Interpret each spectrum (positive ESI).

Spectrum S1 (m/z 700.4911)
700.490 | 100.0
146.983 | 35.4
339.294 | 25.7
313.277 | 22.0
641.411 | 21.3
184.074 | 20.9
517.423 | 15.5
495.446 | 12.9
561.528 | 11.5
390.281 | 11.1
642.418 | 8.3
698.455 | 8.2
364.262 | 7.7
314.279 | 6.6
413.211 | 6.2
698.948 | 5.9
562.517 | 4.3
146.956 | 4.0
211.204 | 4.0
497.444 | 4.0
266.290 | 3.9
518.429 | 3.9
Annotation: Likely the lipid PC 28:0 (C36H72NO8P, [M+Na]+). A better scan would help confirm this. tR 601 s.
Peak assignments: 700.490: C36H72NNaO8P+ precursor | 642.418: C32H62NNaO8P+ | 561.528: C35H70NaO3+ | 413.211: C19H35NaO6P+ | 390.281: C20H41NO4P+ | 339.294: C21H39O3+ | 313.277: C19H37O3+ | 146.983: C2H5NaO4P+

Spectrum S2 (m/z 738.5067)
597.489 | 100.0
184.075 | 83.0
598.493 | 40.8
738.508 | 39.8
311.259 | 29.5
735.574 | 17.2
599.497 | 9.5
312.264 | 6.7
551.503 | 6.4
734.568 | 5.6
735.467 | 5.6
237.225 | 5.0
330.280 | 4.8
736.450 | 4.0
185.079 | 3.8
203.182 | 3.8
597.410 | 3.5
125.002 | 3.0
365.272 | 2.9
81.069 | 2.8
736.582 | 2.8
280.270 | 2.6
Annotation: Composition C41H73NO8P+; not identified further. Likely class: Glycerophospholipids. tR 602 s.
Peak assignments: 738.508: C41H73NO8P+ precursor | 330.280: C22H36NO+ | 311.259: C19H35O3+ | 237.225: C16H29O+

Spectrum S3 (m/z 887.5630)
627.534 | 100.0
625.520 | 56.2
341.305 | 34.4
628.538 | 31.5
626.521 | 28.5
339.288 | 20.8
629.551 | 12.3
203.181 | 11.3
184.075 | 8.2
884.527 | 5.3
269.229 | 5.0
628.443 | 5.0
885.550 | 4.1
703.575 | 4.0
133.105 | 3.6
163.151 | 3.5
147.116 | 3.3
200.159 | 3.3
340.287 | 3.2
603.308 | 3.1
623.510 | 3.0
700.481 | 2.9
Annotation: A weak lead: PI 38:4, C47H83O13P, [M+H]+. tR 602 s.
Peak assignments: 341.305: C21H41O3+ | 339.288: C21H39O3+ | 269.229: C20H29+ | 203.181: C15H23+

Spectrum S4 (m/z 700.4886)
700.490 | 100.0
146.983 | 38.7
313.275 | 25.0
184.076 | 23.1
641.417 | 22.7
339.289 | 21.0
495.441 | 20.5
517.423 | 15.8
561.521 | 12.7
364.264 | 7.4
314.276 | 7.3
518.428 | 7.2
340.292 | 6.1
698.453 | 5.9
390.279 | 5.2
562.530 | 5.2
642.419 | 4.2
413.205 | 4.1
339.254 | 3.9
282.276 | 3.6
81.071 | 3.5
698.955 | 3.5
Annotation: Likely formula C36H72NO8P ([M+Na]+, ion C36H72NNaO8P+). tR 603 s.
Peak assignments: 700.490: C36H72NNaO8P+ precursor | 641.417: C33H63NaO8P+ | 313.275: C19H37O3+ | 81.071: C6H9+

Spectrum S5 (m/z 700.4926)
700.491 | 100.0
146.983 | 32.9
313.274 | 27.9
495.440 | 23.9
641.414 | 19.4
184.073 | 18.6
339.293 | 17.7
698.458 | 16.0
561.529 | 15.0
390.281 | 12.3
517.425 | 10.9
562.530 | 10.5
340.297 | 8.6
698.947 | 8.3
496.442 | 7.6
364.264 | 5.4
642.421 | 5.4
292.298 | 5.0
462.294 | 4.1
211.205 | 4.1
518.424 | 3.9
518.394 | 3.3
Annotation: Likely the lipid PC 28:0 (C36H72NO8P, [M+Na]+). A better scan would help confirm this. tR 604 s.
Peak assignments: 700.491: C36H72NNaO8P+ precursor | 642.421: C32H62NNaO8P+ | 641.414: C33H63NaO8P+ | 561.529: C35H70NaO3+ | 518.424: C30H57NNaO4+ | 462.294: C21H46NNaO6P+ | 339.293: C21H39O3+ | 313.274: C19H37O3+ | 292.298: C18H39NNa+ | 211.205: C14H27O+ | 146.983: C2H5NaO4P+

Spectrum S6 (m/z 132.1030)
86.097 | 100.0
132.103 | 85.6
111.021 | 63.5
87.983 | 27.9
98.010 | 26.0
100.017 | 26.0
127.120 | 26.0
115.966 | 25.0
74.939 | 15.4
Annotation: Likely formula C6H13NO2 ([M+H]+, ion C6H14NO2+). Much of the strong signal is not assigned to this ion. tR 605 s.

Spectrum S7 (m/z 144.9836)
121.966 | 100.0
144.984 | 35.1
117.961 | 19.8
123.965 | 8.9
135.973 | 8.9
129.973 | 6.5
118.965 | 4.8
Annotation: Reads as inorganic or metal-containing ion. A better scan would help confirm this. tR 610 s.

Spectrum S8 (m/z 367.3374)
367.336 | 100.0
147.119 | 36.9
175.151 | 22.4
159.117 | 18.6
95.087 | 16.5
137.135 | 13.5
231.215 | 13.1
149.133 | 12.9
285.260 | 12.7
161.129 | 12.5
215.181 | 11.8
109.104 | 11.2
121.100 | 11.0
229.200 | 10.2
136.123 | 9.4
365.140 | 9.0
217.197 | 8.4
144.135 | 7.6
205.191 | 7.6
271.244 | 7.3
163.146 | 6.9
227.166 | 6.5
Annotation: Ion formula probably C27H43+. Likely class: Steroids and steroid derivatives. tR 617 s.
Peak assignments: 367.336: C27H43+ precursor | 285.260: C21H33+ | 271.244: C20H31+ | 231.215: C17H27+ | 217.197: C16H25+ | 215.181: C16H23+ | 175.151: C13H19+ | 159.117: C12H15+ | 149.133: C11H17+ | 147.119: C11H15+ | 137.135: C10H17+ | 95.087: C7H11+

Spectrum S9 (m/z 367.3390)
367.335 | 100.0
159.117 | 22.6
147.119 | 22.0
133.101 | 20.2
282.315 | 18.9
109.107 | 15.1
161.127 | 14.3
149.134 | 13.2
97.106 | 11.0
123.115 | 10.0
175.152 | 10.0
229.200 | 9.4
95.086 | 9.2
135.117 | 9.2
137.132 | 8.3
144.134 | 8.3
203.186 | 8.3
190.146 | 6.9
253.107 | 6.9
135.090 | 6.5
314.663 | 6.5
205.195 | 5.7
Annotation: Ion formula probably C27H43+. A better scan would help confirm this. tR 619 s.

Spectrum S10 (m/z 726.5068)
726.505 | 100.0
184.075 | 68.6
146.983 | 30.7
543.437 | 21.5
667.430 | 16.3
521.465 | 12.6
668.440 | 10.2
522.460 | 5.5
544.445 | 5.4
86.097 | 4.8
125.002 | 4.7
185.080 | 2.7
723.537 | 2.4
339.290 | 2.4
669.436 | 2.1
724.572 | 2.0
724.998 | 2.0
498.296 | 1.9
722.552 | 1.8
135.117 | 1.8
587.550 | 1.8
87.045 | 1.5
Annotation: Likely formula C40H72NO8P ([M+H]+, ion C40H73NO8P+). Likely class: Glycerophospholipids. A better scan would help confirm this. tR 624 s.
Peak assignments: 726.505: C40H73NO8P+ precursor | 668.440: C36H63NO8P+ | 667.430: C37H64O8P+ | 521.465: C33H61O4+ | 86.097: C5H12N+

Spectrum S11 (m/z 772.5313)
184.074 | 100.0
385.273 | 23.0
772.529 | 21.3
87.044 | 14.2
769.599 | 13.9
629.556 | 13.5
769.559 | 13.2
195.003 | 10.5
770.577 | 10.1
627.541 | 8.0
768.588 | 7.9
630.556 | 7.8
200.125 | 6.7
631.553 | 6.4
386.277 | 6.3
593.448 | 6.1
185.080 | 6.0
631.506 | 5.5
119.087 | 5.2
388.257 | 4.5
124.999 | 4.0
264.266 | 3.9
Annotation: Ion formula probably C45H75NO7P+. Likely class: Glycerophospholipids. tR 627 s.
Peak assignments: 772.529: C45H75NO7P+ precursor | 631.553: C44H71O2+ | 629.556: C41H73O4+ | 627.541: C41H71O4+ | 184.074: C5H15NO4P+ | 124.999: C2H6O4P+ | 119.087: C9H11+ | 87.044: C4H7O2+

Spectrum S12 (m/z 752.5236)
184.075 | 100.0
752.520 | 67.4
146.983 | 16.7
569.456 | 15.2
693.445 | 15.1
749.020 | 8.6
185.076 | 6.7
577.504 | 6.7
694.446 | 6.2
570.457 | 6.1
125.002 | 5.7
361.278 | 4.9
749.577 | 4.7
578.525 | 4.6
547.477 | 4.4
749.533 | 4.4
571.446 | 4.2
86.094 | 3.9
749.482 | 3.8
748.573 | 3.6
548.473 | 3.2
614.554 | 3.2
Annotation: Likely the lipid PC 34:5 (C42H74NO8P, [M+H]+). tR 637 s.
Peak assignments: 752.520: C42H75NO8P+ precursor | 547.477: C35H63O4+ | 361.278: C23H37O3+ | 125.002: C2H6O4P+

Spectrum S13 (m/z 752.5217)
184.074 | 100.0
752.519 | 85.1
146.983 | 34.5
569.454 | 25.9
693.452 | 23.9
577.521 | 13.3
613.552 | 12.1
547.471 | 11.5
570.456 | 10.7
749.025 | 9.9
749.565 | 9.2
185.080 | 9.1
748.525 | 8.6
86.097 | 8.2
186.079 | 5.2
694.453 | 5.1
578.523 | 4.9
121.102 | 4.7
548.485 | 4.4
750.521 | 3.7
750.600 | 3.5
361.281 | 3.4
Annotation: Ion formula probably C42H75NO8P+. tR 638 s.
Peak assignments: 752.519: C42H75NO8P+ precursor | 693.452: C39H66O8P+ | 184.074: C5H15NO4P+ | 146.983: C4H4O4P+ | 121.102: C9H13+ | 86.097: C5H12N+

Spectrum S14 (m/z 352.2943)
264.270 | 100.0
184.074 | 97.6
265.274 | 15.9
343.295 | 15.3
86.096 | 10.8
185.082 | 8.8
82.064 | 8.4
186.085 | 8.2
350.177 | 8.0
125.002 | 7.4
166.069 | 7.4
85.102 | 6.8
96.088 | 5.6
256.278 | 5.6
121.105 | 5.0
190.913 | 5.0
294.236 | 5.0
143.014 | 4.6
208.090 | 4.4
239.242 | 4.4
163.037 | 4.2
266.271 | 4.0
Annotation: Small ions: 86.096 C5H12N+, 85.102 C6H13+. No formula scored well. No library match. tR 639 s.

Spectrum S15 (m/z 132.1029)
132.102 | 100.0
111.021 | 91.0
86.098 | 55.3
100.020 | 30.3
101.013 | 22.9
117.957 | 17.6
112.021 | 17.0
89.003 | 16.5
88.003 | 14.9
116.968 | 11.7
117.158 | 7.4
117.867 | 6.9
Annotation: Likely formula C6H13NO2 ([M+H]+, ion C6H14NO2+). Much of the strong signal is not assigned to this ion. tR 646 s.

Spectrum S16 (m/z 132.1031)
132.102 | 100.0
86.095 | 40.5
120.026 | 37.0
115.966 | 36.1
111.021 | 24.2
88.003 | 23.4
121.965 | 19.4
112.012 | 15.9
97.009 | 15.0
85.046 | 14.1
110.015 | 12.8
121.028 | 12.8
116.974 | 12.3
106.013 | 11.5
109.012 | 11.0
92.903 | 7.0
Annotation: Composition C6H14NO2+; not identified further. A better scan would help confirm this. Much of the strong signal is not assigned to this ion. tR 648 s.

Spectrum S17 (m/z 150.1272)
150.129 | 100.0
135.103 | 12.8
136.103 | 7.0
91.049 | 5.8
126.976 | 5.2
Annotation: Composition C10H16N+; not identified further. A better scan would help confirm this. tR 651 s.

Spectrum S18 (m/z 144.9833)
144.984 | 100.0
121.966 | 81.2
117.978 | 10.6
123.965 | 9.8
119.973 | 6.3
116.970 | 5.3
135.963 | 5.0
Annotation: Reads as inorganic or metal-containing ion. tR 660 s.

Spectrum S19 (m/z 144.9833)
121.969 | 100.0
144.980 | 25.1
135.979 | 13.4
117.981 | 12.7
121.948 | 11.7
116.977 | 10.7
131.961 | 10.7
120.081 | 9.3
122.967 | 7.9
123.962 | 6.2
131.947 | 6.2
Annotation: Ion formula probably C2H7ClO3P+. A better scan would help confirm this. Much of the strong signal is not assigned to this ion. tR 661 s.

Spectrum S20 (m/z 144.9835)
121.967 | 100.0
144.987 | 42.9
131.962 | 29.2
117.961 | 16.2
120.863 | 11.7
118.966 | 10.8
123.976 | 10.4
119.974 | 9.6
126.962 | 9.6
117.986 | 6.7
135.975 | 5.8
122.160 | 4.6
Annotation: Reads as inorganic or metal-containing ion. tR 669 s.

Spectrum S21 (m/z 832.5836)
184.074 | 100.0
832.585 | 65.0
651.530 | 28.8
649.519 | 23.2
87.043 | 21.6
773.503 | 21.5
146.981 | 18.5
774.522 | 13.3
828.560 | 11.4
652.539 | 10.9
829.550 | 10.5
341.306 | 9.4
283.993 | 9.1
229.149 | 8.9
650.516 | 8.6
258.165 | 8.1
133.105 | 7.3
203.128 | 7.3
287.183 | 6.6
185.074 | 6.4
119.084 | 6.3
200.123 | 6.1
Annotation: Likely formula C48H82NO8P ([M+H]+, ion C48H83NO8P+). Likely class: Glycerophospholipids. tR 670 s.
Peak assignments: 832.585: C48H83NO8P+ precursor | 341.306: C21H41O3+ | 287.183: C22H23+ | 203.128: C10H19O4+ | 184.074: C5H15NO4P+ | 87.043: C4H7O2+

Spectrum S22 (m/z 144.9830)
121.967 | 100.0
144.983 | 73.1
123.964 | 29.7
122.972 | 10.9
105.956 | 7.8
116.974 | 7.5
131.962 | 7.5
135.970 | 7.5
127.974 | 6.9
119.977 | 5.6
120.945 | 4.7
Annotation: Reads as inorganic or metal-containing ion. tR 670 s.

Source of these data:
Organism or sample type: Mus musculus
Instrument: maXis
Study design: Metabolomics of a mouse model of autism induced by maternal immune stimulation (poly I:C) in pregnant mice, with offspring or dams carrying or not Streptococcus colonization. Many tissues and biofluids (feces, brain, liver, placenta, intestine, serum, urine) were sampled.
Run details: treatment: poly I:C, no Streptococcus; material: fetal brain
Data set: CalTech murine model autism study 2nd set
